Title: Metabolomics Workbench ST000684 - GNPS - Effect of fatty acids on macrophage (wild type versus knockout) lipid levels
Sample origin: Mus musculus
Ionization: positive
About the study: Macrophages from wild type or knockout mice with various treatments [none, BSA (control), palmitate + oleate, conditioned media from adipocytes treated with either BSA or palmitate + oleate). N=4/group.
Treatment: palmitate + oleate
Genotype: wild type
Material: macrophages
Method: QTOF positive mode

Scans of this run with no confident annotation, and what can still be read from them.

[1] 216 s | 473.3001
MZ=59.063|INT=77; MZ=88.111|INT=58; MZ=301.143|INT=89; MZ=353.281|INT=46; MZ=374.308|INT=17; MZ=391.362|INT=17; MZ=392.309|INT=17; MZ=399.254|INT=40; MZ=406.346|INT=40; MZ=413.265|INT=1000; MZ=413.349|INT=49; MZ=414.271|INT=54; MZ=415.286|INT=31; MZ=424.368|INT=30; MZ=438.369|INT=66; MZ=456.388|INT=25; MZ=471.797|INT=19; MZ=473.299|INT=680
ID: Best ion formula, uncertain: C27H46KO4+. Another ion of the same compound would help confirm this.

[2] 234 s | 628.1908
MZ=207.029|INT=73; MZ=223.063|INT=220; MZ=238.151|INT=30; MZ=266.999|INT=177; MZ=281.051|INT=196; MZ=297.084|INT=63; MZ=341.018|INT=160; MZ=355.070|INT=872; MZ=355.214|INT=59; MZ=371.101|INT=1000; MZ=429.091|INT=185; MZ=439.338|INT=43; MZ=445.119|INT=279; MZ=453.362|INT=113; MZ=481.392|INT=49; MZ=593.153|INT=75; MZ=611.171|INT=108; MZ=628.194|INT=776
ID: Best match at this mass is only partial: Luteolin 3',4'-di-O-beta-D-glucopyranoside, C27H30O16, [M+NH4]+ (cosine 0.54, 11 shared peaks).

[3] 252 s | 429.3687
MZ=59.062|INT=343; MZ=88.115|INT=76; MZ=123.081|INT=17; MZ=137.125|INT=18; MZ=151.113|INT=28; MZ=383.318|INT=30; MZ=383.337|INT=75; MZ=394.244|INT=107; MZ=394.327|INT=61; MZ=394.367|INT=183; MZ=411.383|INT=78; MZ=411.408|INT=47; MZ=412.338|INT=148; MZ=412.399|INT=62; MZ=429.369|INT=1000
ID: The ion is C24H49N2O4+. Another ion of the same compound would help confirm this.

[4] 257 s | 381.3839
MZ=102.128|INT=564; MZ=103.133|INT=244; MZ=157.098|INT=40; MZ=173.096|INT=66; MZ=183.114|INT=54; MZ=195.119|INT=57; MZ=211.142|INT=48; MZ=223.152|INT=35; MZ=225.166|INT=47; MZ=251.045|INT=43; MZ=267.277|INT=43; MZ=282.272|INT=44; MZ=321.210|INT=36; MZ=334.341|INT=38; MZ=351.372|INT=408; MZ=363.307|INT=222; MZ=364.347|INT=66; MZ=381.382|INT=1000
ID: Precursor loses CH2O to 351.372. Small ions: 102.128 C6H16N+.

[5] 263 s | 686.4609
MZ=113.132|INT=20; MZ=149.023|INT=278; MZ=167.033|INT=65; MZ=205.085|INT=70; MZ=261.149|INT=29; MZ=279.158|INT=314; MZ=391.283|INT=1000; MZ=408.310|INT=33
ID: Best ion formula, uncertain: C40H64NO8+. Another ion of the same compound would help confirm this.
Peaks: m/z 391.283 C24H39O4+ | m/z 279.158 C16H23O4+ | m/z 205.085 C12H13O3+ | m/z 167.033 C8H7O4+ | m/z 149.023 C8H5O3+

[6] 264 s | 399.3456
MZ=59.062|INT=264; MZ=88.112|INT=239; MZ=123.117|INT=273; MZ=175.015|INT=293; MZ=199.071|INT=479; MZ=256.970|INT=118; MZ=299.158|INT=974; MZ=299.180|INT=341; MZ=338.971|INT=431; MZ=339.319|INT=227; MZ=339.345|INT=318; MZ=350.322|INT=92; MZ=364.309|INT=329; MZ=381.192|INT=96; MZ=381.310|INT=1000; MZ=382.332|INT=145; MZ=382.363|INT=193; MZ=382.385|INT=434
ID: Precursor loses H2O + NH3 to 364.309. Small ions: 123.117 C9H15+, 88.112 C5H14N+.

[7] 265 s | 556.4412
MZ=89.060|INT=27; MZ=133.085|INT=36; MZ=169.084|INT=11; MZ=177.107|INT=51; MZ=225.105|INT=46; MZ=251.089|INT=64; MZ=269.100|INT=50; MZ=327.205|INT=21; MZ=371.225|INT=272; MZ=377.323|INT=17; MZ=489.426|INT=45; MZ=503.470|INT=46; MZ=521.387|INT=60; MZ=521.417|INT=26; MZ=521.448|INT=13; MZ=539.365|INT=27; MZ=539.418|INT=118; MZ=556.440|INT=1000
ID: Best ion formula, uncertain: C28H62NO9+. This scan alone may not settle the call.

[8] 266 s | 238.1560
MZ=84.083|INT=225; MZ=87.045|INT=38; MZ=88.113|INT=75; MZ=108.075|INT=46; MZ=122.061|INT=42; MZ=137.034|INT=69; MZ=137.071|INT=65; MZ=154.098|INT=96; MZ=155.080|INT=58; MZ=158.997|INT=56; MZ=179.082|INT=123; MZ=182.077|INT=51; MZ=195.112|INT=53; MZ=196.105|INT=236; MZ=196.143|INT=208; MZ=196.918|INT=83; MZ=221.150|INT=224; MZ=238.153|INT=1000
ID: Precursor loses C3H9N to 179.082.
